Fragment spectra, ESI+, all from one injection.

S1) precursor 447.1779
174.0288 0.12 C8H7NaO3+•
200.0081 0.34 C9H5NaO4+•
211.0366 0.09 C11H8NaO3+
227.0679 0.12 C12H12NaO3+
322.0446 0.08
349.1045 0.24 C19H18NaO5+ (C6H10O lost)
360.0966 0.13 C20H17NaO5+•
361.1045 0.15 C20H18NaO5+ (C5H10O lost)
378.1073 1.00 C20H19NaO6+•
379.1144 0.20 C20H20NaO6+ (C5H8 lost)
Call: [M+Na]+ of C25H28O6; a weak lead is arugosin A (hydroxy-aldehyde form), CC(C)=CCOc1c(C)cc(O)c(C(=O)c2c(O)ccc(CC=C(C)C)c2O)c1C=O or something close to it. Estimated probability 0.51. RT = 51.3 min.
Possible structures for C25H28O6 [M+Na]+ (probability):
  arugosin A (hydroxy-aldehyde form), CC(C)=CCOc1c(C)cc(O)c(C(=O)c2c(O)ccc(CC=C(C)C)c2O)c1C=O 0.41
  arugosin A (lactol form), CC(C)=CCOc1c(C)cc(O)c2c1C(O)Oc1ccc(CC=C(C)C)c(O)c1C2=O 0.03
  arugosin B, CC(C)=CCOc1c(C)cc(O)c2c1C(O)Oc1c(CC=C(C)C)ccc(O)c1C2=O 0.03
  Varioxiranol I, CC(C)=CCOc1c(C)cc(O)c2c1C(O)c1c(O)ccc(CC=C(C)C)c1OC2=O 0.03
  none of these 0.50

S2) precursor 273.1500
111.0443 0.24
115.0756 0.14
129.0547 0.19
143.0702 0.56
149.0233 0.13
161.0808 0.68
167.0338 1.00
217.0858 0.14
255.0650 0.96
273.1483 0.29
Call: Small ions: 115.0756 C6H11O2+, 111.0443 C6H7O2+. RT = 51.7 min

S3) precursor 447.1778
174.0288 0.10 C8H7NaO3+•
200.0080 0.33 C9H5NaO4+•
211.0367 0.09 C11H8NaO3+
227.0679 0.11 C12H12NaO3+
322.0447 0.09
349.1046 0.20 C19H18NaO5+ (C6H10O lost)
360.0968 0.11 C20H17NaO5+•
361.1044 0.15 C20H18NaO5+ (C5H10O lost)
378.1072 1.00 C20H19NaO6+•
379.1145 0.18 C20H20NaO6+ (C5H8 lost)
Call: [M+Na]+ of C25H28O6; a weak lead is arugosin A (hydroxy-aldehyde form), CC(C)=CCOc1c(C)cc(O)c(C(=O)c2c(O)ccc(CC=C(C)C)c2O)c1C=O or something close to it. Estimated probability 0.51. RT = 52.1 min.
Possible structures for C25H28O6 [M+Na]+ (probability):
  arugosin A (hydroxy-aldehyde form), CC(C)=CCOc1c(C)cc(O)c(C(=O)c2c(O)ccc(CC=C(C)C)c2O)c1C=O 0.41
  arugosin A (lactol form), CC(C)=CCOc1c(C)cc(O)c2c1C(O)Oc1ccc(CC=C(C)C)c(O)c1C2=O 0.03
  arugosin B, CC(C)=CCOc1c(C)cc(O)c2c1C(O)Oc1c(CC=C(C)C)ccc(O)c1C2=O 0.03
  Varioxiranol I, CC(C)=CCOc1c(C)cc(O)c2c1C(O)c1c(O)ccc(CC=C(C)C)c1OC2=O 0.03
  none of these 0.50

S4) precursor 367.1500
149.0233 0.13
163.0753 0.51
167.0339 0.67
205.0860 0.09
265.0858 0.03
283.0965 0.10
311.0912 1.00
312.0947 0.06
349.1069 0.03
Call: Ranked ion formulas (unconfirmed): C15H28O8P+ 0.14; C20H24NaO5+ 0.10. RT = 51.7 min

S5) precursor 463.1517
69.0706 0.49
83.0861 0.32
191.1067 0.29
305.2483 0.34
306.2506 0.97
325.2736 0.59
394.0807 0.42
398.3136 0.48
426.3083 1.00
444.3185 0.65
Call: Small ions: 83.0861 C6H11+, 69.0706 C5H9+. RT = 51.4 min

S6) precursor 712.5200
87.0447 0.03
89.0603 0.26 C4H9O2+
133.0861 0.21 C6H13O3+
177.1123 0.05 C8H17O4+
235.2420 0.03
245.2265 0.08 C18H29+
263.2370 0.06 C18H31O+
307.2632 0.23 C20H35O2+
325.2737 1.00 C20H37O3+
326.2771 0.07
Call: Likely formula C36H70O12 ([M+NH4]+, ion C36H74NO12+). Estimated probability 0.78. RT = 51.3 min

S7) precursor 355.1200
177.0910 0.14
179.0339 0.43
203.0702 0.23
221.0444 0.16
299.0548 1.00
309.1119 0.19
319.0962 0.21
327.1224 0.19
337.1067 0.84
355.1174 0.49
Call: Reads as metal adduct ion. Estimated probability 0.54. RT = 51.9 min

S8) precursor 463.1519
69.0706 1.00 C5H9+
89.0603 0.56
95.0860 0.47 C7H11+
133.0860 0.52
306.2509 0.68
325.2734 0.57
382.3182 0.54
394.0814 0.46 C20H19KO6+•
426.3081 0.69
444.3191 0.57
Call: Likely formula C25H28O6 ([M+K]+, ion C25H28KO6+). This ion alone may not settle the call. Estimated probability 0.89. RT = 51.9 min

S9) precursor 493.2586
69.0706 0.15 C5H9+
123.0442 0.11 C7H7O2+
167.0339 0.07 C8H7O4+
179.0338 0.31 C9H7O4+
191.1066 0.07 C12H15O2+
283.0598 1.00 C16H11O5+
301.0704 0.50 C16H13O6+ (C14H24 lost)
325.2735 0.13
351.1224 0.12 C21H19O5+ (C9H18O lost)
369.1331 0.11 C21H21O6+ (C9H16 lost)
Call: [M+H]+ of C30H36O6; a weak lead is Arugosin G, CC(C)=CCOc1c(C)cc(O)c2c1C(O)Oc1c(CC=C(C)C)cc(CC=C(C)C)c(O)c1C2=O or something close to it. Estimated probability 0.50. RT = 52.0 min.
Possible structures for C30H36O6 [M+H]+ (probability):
  Arugosin G, CC(C)=CCOc1c(C)cc(O)c2c1C(O)Oc1c(CC=C(C)C)cc(CC=C(C)C)c(O)c1C2=O 0.10
  none of these 0.90

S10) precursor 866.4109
69.0706 0.09 C5H9+
123.0443 0.08 C7H7O2+
167.0340 0.05 C8H7O4+
179.0339 0.20 C9H7O4+
203.1066 0.05 C13H15O2+
205.0860 0.13 C12H13O3+
283.0600 0.90 C16H11O5+
301.0706 1.00 C16H13O6+
339.1226 0.04 C20H19O5+
357.1333 0.05 C20H21O6+
Call: Tentative composition C50H60NO12+. Estimated probability 0.51. RT = 51.7 min

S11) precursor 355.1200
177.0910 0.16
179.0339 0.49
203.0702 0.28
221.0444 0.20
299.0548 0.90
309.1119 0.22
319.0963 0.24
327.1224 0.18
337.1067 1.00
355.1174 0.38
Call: Reads as metal adduct ion. Estimated probability 0.54. RT = 51.4 min

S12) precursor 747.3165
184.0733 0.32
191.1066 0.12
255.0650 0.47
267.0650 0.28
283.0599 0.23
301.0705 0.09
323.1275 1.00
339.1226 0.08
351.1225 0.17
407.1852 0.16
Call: Ranked ion formulas (unconfirmed): C45H47O10+ 0.40. RT = 51.5 min

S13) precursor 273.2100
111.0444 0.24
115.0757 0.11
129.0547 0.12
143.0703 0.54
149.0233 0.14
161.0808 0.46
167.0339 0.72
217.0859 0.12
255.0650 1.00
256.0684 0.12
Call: No confident match or formula. RT = 51.6 min

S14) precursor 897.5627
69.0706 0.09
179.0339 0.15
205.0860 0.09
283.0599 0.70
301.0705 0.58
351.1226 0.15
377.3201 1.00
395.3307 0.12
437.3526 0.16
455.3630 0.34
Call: Small ions: 69.0706 C5H9+. RT = 52.0 min

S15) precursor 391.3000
69.0706 0.15 C5H9+
71.0862 0.16 C5H11+
95.0860 0.11 C7H11+
149.0233 1.00
167.0339 0.16
227.1429 0.24 C16H19O+ (C12H20 lost)
303.2105 0.12 C23H27+ (C5H12O lost)
321.2211 0.21 C23H29O+ (C5H10 lost)
373.2889 0.31 C28H37+ (H2O lost)
391.2993 0.67 C28H39O+ precursor
Call: Tentative composition C28H39O+. This ion alone may not settle the call. Estimated probability 0.59. RT = 52.3 min

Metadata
Species: Aspergillus nidulans
Mass spectrometer: Q Exactive
Preparation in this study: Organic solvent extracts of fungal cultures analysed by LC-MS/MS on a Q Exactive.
This injection: strain: FGSC A4; extract: organic solvent extract; genotype: wild type
Project: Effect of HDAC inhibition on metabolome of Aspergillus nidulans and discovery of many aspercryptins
